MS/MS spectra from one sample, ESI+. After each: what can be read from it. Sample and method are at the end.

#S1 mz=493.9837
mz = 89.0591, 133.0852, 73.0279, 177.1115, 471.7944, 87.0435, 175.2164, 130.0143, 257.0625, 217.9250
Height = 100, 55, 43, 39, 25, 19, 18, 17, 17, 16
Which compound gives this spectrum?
Unknown. The spectrum may be mixed. RT 5.8 min. CE 35.

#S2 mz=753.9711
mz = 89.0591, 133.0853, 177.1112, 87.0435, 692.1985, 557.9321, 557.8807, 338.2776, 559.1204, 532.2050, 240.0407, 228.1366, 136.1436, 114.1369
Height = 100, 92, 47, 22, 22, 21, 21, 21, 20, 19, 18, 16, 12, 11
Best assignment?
No annotation. The spectrum may be mixed. RT 5.8 min. CE 35.

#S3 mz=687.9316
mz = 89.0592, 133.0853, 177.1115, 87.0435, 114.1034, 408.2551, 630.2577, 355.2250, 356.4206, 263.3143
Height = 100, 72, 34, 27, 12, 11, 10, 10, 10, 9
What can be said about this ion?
Unassigned. The spectrum may be mixed. RT 5.8 min. CE 35.

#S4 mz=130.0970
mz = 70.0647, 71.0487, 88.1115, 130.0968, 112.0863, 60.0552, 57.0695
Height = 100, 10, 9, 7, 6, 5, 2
annotation = C4H8N+ loss of CH4N2O, C4H7O+ loss of CH5N3, -, precursor, C5H10N3+ loss of H2O, -, -
Which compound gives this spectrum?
C5H12N3O+; most likely C5H11N3O as [M+H]+. No structure assigned. The spectrum may be mixed. RT 5.8 min. CE 35.
Ranked candidates for C5H11N3O [M+H]+: 4-guanidinobutanal, N=C(N)NCCCC=O (0.30); 2-hydroxypyrrolidine-1-carboximidamide, N=C(N)N1CCCC1O (0.15); other (0.55)

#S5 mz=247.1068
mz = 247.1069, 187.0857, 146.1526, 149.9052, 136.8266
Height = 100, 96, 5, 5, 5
annotation = precursor, C11H11N2O+ loss of C2H4O2, -, -, -
What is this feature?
C13H15N2O3+; most likely C13H14N2O3 as [M+H]+. No structure assigned. RT 5.8 min. CE 35.

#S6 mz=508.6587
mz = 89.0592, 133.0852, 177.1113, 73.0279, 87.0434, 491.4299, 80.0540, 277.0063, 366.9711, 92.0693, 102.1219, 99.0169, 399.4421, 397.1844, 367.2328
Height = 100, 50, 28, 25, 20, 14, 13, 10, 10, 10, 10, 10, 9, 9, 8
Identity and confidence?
Unassigned. The spectrum may be mixed. RT 5.8 min. CE 35.

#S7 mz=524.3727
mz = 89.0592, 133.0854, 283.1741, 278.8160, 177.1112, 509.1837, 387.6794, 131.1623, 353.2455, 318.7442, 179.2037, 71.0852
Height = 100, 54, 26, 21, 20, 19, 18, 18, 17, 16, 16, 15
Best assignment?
No annotation. The spectrum may be mixed. RT 5.8 min. CE 35.

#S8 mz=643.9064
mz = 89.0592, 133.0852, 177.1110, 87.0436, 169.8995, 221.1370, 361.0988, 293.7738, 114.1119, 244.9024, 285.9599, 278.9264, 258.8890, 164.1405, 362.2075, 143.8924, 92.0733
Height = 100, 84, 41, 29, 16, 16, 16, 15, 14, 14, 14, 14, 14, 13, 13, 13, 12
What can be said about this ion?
No confident match or formula. The spectrum may be mixed. RT 5.8 min. CE 35.

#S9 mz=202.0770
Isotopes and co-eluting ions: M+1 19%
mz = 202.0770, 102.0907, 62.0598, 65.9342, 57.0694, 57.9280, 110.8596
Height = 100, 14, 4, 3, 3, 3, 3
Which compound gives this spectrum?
Not annotated. RT 5.8 min. CE 35.

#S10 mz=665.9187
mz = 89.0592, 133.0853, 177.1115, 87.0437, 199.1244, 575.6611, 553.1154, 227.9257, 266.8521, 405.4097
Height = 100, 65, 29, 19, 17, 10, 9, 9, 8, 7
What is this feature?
Unassigned. The spectrum may be mixed. RT 5.9 min. CE 35.

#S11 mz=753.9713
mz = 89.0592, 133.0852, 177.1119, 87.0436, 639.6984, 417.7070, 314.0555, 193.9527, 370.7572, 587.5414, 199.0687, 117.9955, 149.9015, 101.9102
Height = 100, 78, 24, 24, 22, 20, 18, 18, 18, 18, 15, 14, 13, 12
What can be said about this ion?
No confident match or formula. The spectrum may be mixed. RT 5.9 min. CE 35.

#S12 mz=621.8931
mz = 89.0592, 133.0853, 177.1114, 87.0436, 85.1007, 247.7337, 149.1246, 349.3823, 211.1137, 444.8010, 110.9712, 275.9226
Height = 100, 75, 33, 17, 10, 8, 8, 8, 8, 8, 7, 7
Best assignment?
No confident match or formula. The spectrum may be mixed. RT 5.9 min. CE 35.

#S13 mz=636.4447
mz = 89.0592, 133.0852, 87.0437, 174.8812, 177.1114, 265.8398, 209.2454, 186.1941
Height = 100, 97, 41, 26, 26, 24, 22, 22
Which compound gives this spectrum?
Ranked ion formulas (unconfirmed): C36H62NO8+ (score 0.62, explains 62%). RT 5.9 min. CE 35.

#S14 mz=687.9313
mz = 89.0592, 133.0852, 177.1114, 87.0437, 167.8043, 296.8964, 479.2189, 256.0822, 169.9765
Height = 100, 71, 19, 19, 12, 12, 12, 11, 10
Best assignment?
Unknown. The spectrum may be mixed. RT 5.9 min. CE 35.

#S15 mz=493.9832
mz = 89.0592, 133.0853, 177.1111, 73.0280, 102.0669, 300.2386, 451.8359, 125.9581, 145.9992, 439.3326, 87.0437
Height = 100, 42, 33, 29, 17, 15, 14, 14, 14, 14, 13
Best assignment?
No annotation. The spectrum may be mixed. RT 5.9 min. CE 35.

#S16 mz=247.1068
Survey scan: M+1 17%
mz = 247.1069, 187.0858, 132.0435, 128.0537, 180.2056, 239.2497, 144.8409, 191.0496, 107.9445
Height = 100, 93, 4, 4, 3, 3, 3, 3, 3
annotation = precursor, C11H11N2O+ loss of C2H4O2, C8H6NO+, -, -, -, -, -, -
Best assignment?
Best ion formula, uncertain: C13H15N2O3+. RT 5.9 min. CE 35.

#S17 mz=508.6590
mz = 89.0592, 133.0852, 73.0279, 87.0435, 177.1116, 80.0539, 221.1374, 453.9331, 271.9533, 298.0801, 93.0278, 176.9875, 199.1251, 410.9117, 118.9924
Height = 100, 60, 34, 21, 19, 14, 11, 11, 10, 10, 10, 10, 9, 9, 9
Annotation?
Unassigned. The spectrum may be mixed. RT 5.9 min. CE 35.

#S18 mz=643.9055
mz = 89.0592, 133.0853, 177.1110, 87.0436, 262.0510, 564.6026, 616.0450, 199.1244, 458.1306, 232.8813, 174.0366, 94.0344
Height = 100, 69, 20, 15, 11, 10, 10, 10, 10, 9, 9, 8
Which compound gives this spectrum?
Unassigned. The spectrum may be mixed. RT 5.9 min. CE 35.

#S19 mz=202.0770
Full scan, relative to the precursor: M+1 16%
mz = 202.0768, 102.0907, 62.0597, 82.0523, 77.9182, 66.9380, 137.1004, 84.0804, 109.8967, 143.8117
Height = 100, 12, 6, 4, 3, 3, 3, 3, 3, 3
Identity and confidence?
No confident match or formula. RT 5.9 min. CE 35.

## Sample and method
Organism or sample type: Homo sapiens
Instrument: Obitrap ID-X Tribrid
Decomposition stage: Skeletonised
Method: HILIC, positive ESI, metabolomics
Clinical group: deceased body donor
Material: tibial bone
Time: 219 days post-mortem
Dataset: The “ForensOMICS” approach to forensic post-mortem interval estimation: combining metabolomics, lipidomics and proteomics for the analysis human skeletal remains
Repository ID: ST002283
